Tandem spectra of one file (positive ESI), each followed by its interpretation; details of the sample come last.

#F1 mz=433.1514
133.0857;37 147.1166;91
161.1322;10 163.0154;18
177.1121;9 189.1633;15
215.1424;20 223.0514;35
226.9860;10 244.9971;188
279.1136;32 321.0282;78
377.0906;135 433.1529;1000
Neutral losses: C4H8 to 377.0906. By mass alone: 161.1322 C12H17+, 147.1166 C11H15+, 133.0857 C6H13O3+. Tentative formulas, best first: C24H27NaO4P+ (score 0.31, explains 97%). Retention 3.0 min.

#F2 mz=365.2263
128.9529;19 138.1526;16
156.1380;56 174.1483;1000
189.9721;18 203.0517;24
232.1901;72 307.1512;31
By mass alone: 174.1483 C9H20NO2+, 156.1380 C9H18NO+. Tentative formulas, best first: C16H33N2O7+ (score 0.22, explains 67%). Retention 4.0 min.

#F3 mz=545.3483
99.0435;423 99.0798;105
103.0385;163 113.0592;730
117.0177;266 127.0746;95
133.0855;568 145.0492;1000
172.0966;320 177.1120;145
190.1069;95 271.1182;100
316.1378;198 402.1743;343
By mass alone: 172.0966 C8H14NO3+, 145.0492 C6H9O4+, 133.0855 C6H13O3+, 113.0592 C6H9O2+, 103.0385 C4H7O3+, 99.0435 C5H7O2+. Retention 2.8 min.

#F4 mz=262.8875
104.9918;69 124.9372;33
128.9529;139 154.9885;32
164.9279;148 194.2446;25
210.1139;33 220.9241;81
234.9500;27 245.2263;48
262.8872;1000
Likely inorganic or metal-containing ion. This scan alone may not settle the call. (p = 0.78). Retention 0.6 min.

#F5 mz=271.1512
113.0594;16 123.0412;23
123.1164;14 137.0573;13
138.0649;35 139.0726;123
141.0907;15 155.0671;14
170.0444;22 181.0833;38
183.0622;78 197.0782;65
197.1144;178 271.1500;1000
No annotation. Retention 4.4 min.

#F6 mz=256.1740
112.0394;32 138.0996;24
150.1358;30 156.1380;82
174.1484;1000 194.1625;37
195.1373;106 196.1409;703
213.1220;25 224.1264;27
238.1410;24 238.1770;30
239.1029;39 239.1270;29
By mass alone: 156.1380 C9H18NO+. Retention 3.2 min.

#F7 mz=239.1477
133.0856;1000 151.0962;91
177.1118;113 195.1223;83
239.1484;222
Tentatively pentaethylene glycol, OCCOCCOCCOCCOCCO (C10H22O6, [M+H]+). Likely class: Organooxygen compounds. (p = 0.68). Retention 2.9 min.
Possible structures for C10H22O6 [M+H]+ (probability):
  68% pentaethylene glycol, OCCOCCOCCOCCOCCO
  32% none of these
Peak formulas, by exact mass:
  m/z 239.1484 precursor
  m/z 195.1223 C8H19O5+ (loss of C2H4O)
  m/z 177.1118 C8H17O4+ (loss of C2H6O2)
  m/z 151.0962 C6H15O4+ (loss of C4H8O2)
  m/z 133.0856 C6H13O3+

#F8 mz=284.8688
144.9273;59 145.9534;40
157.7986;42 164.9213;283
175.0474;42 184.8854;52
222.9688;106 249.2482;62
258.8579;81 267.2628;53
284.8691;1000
Likely inorganic or metal-containing ion. (p = 0.80). Retention 1.2 min.

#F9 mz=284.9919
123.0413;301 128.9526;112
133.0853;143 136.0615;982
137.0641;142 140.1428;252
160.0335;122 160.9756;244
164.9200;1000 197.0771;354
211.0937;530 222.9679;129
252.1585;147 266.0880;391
Not annotated. Retention 3.4 min.

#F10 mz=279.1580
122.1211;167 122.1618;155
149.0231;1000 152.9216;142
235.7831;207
Ion C16H23O4+, likely [M+H]+ of C16H22O4; structure open. Likely class: Benzene and substituted derivatives. (p = 0.72). Retention 2.2 min.
Possible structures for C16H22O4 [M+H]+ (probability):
  24% Octyl hydrogen phthalate, CCCCCCCCOC(=O)c1ccccc1C(=O)O
  76% none of these
Peak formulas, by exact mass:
  m/z 149.0231 C8H5O3+

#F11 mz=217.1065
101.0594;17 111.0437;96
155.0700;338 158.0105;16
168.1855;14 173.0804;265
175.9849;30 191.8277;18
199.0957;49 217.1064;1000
Neutral losses: H2O to 199.0957. Tentative formulas, best first: C10H17O5+ (score 0.76, explains 76%). Top candidate: [M+H]+ of C10H16O5. Assuming C10H17O5+: main product ions: 199.0957 C10H15O4+, 173.0804 C8H13O4+, 155.0700 C8H11O3+, 111.0437 C6H7O2+, 101.0594 C5H9O2+. Retention 1.4 min.

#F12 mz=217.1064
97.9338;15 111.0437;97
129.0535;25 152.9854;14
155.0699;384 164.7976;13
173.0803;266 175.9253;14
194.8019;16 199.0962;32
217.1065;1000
Tentative formulas, best first: C10H17O5+ (score 0.75, explains 68%). Top candidate: [M+H]+ of C10H16O5. Assuming C10H17O5+: main product ions: 199.0962 C10H15O4+, 173.0803 C8H13O4+, 155.0699 C8H11O3+, 129.0535 C6H9O3+, 111.0437 C6H7O2+. Retention 0.4 min.

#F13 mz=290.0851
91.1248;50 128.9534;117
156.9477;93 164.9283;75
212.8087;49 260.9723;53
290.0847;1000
Best ion formula, uncertain: C10H13N5NaO4+. Another ion of the same compound would help confirm this. Retention 3.5 min.

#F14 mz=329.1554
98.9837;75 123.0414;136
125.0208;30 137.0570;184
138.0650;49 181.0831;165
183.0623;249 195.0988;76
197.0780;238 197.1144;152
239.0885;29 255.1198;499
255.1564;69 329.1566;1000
Neutral losses: C2H2O3 to 255.1564, C5H8O4 to 197.1144. Tentative formulas, best first: C14H26NaO7+ (score 0.16, explains 97%). Retention 4.0 min.

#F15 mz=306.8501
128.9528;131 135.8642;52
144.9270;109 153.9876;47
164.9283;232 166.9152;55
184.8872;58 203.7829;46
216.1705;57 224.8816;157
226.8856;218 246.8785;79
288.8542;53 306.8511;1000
Likely inorganic or metal-containing ion. (p = 0.80). Retention 0.5 min.

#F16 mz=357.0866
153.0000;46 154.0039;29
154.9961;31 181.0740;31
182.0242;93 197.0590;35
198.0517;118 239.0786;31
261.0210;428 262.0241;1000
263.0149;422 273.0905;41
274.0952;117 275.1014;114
The ion is C16H18N2NaO4S+. Retention 2.7 min.

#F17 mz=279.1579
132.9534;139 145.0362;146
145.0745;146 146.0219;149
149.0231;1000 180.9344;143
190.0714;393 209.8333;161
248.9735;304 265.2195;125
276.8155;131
Best ion formula, uncertain: C16H23O4+. Retention 3.6 min.

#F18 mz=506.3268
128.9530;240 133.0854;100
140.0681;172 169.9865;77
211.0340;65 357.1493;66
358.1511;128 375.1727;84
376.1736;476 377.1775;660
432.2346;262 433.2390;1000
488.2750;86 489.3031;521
Neutral losses: NH3 to 489.3031. By mass alone: 133.0854 C6H13O3+. Retention 3.2 min.

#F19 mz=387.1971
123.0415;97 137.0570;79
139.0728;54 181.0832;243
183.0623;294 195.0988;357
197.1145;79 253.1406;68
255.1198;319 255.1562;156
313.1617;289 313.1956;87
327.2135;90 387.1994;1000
Ion C17H32NaO8+, likely [M+Na]+ of C17H32O8; structure open. (p = 0.85). Retention 4.3 min.
Peak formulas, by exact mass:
  m/z 387.1994 precursor
  m/z 313.1617 C14H26NaO6+ (loss of C3H6O2)
  m/z 255.1562 C12H24NaO4+
  m/z 255.1198 C11H20NaO5+
  m/z 253.1406 C12H22NaO4+
  m/z 197.1145 C9H18NaO3+
  m/z 195.0988 C9H16NaO3+
  m/z 183.0623 C7H12NaO4+
  m/z 181.0832 C8H14NaO3+
  m/z 139.0728 C6H12NaO2+
  m/z 137.0570 C6H10NaO2+
  m/z 123.0415 C5H8NaO2+

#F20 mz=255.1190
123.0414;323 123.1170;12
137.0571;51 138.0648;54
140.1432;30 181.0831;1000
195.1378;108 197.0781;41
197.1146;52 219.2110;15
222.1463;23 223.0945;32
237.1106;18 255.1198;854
Best ion formula, uncertain: C11H20NaO5+. (p = 0.65). Retention 4.1 min.
Peak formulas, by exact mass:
  m/z 255.1198 precursor
  m/z 197.1146 C9H18NaO3+ (loss of C2H2O2)
  m/z 197.0781 C8H14NaO4+ (loss of C3H6O)
  m/z 181.0831 C8H14NaO3+ (loss of C3H6O2)
  m/z 137.0571 C6H10NaO2+
  m/z 123.0414 C5H8NaO2+

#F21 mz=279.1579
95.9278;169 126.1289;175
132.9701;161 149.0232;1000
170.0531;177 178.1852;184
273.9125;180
Ion C16H23O4+, likely [M+H]+ of C16H22O4; structure open. Retention 1.2 min.

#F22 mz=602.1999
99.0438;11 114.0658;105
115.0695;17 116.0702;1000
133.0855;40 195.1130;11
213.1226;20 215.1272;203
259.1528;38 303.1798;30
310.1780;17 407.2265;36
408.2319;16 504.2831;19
By mass alone: 116.0702 C5H10NO2+, 114.0658 C4H8N3O+. Tentative formulas, best first: C21H36N3O17+ (score 0.40, explains 86%). Retention 3.1 min.

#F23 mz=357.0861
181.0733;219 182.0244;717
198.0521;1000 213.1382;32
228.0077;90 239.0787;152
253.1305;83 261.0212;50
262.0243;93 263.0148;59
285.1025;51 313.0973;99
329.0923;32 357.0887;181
[M+Na]+ of C16H18N2O4S; probably Penicillin G, CC1(C)SC2C(NC(=O)Cc3ccccc3)C(=O)N2C1C(=O)O or a near isomer. Likely class: Peptidomimetics. (p = 0.89). Retention 3.8 min.
Possible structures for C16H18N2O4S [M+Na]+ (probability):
  89% Penicillin G, CC1(C)SC2C(NC(=O)Cc3ccccc3)C(=O)N2C1C(=O)O
  11% none of these
Peak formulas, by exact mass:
  m/z 357.0887 precursor
  m/z 313.0973 C15H18N2NaO2S+ (loss of CO2)
  m/z 285.1025 C14H18N2NaOS+ (loss of C2O3)
  m/z 261.0212 C13H9O4S+ (loss of C3H9N2Na)
  m/z 253.1305 C14H18N2NaO+
  m/z 239.0787 C12H12N2NaO2+
  m/z 228.0077 C10H7NNaO2S+
  m/z 198.0521 C10H9NNaO2+
  m/z 182.0244 C6H9NNaO2S+
  m/z 181.0733 C10H10N2Na+

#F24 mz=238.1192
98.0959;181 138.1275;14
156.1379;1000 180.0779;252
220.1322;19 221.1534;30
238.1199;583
By mass alone: 156.1379 C9H18NO+, 98.0959 C6H12N+. Tentative formulas, best first: C9H21NO4P+ (score 0.15, explains 87%). Retention 4.6 min.

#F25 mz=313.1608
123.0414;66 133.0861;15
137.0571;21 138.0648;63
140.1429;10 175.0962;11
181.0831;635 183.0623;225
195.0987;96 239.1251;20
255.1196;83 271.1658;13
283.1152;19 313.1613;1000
Ion C14H26NaO6+, likely [M+Na]+ of C14H26O6; structure open. (p = 0.88). Retention 4.1 min.
Peak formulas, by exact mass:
  m/z 313.1613 precursor
  m/z 255.1196 C11H20NaO5+ (loss of C3H6O)
  m/z 195.0987 C9H16NaO3+
  m/z 183.0623 C7H12NaO4+
  m/z 181.0831 C8H14NaO3+
  m/z 123.0414 C5H8NaO2+

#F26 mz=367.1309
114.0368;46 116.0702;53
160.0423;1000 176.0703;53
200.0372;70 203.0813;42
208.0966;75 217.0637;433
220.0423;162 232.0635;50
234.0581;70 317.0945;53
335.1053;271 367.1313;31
Likely COC(=O)C(NC(=O)Cc1ccccc1)C1NC(C(=O)O)C(C)(C)S1 (C17H22N2O5S, [M+H]+). Likely class: Carboxylic acids and derivatives. (p = 0.72). Retention 3.6 min.
Possible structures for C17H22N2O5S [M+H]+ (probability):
  72% COC(=O)C(NC(=O)Cc1ccccc1)C1NC(C(=O)O)C(C)(C)S1
  28% none of these
Peak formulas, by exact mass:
  m/z 367.1313 precursor
  m/z 335.1053 C16H19N2O4S+ (loss of CH4O)
  m/z 317.0945 C16H17N2O3S+ (loss of CH6O2)
  m/z 234.0581 C12H12NO2S+
  m/z 232.0635 C9H14NO4S+ (piece *C(C(=O)OC)C1NC(C(=O)O)C(C)(C)S1)
  m/z 220.0423 C11H10NO2S+
  m/z 208.0966 C11H14NO3+ (piece *C(NC(=O)Cc1ccccc1)C(=O)OC)
  m/z 203.0813 C11H11N2O2+
  m/z 200.0372 C8H10NO3S+
  m/z 176.0703 C10H10NO2+
  m/z 160.0423 C6H10NO2S+ (piece *C1NC(C(=O)O)C(C)(C)S1)
  m/z 116.0702 C5H10NO2+
  m/z 114.0368 C5H8NS+

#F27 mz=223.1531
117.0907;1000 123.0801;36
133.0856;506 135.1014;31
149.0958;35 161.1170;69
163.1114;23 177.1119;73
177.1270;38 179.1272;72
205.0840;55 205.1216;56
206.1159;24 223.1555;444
Tentatively 3,6,9,12-Tetraoxatetradecan-1-ol, CCOCCOCCOCCOCCO (C10H22O5, [M+H]+). Likely class: Organooxygen compounds. (p = 0.68). Retention 3.9 min.
Possible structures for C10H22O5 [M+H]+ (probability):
  68% 3,6,9,12-Tetraoxatetradecan-1-ol, CCOCCOCCOCCOCCO
  32% none of these
Peak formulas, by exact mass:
  m/z 223.1555 precursor
  m/z 179.1272 C8H19O4+ (loss of C2H4O)
  m/z 177.1119 C8H17O4+ (loss of C2H6O)
  m/z 161.1170 C8H17O3+ (loss of C2H6O2)
  m/z 133.0856 C6H13O3+ (loss of C4H10O2)
  m/z 117.0907 C6H13O2+

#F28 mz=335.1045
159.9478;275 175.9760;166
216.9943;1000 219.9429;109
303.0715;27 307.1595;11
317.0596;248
[M+H]+ of C16H18N2O4S; probably Penicillin G, CC1(C)SC2C(NC(=O)Cc3ccccc3)C(=O)N2C1C(=O)O or a near isomer. This scan alone may not settle the call. (p = 0.83). Retention 3.8 min.
Possible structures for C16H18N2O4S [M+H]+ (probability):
  83% Penicillin G, CC1(C)SC2C(NC(=O)Cc3ccccc3)C(=O)N2C1C(=O)O
  3% benzylpenicillenic acid, CC(C)(S)C(NC=C1N=C(Cc2ccccc2)OC1=O)C(=O)O
  14% none of these

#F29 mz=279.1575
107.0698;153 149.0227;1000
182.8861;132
Ion C16H23O4+, likely [M+H]+ of C16H22O4; structure open. Likely class: Benzene and substituted derivatives. (p = 0.77). Retention 0.2 min.
Possible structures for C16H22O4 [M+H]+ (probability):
  27% Diisobutyl phthalate, CC(C)COC(=O)c1ccccc1C(=O)OCC(C)C
  8% Dibutyl phthalate, CCCCOC(=O)c1ccccc1C(=O)OCCCC
  6% Octyl hydrogen phthalate, CCCCCCCCOC(=O)c1ccccc1C(=O)O
  59% none of these
Peak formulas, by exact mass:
  m/z 149.0227 C8H5O3+
  m/z 107.0698 C4H11O3+

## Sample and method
Sample origin: Homo sapiens
Mass spectrometer: LTQ Orbitrap Velos
Method: lipidomics, positive mode
Time: 3 hours
Treatment: MERS-CoV delta35 mutant infection
Material: Calu-3 2B4 cells
Project: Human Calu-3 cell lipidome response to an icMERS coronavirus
